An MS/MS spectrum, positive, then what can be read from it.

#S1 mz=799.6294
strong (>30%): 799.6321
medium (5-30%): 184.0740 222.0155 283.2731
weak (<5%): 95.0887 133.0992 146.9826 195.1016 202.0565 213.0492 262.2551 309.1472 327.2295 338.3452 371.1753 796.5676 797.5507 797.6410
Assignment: Tentative composition C45H88N2O7P+. RT 10.1 min.
Peak assignments: 184.0740 C5H15NO4P+ | 195.1016 C11H15O3+ | 222.0155 C6H9NO6P+ | 262.2551 C18H32N+ | 338.3452 C22H44NO+ | 799.6321 precursor

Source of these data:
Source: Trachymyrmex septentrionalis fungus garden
Instrument: maXis
Sample metadata: material: fungus garden; extract: dichloromethane:methanol 2:1; method: C18 reversed phase, ESI positive, maXis Q-TOF
Title: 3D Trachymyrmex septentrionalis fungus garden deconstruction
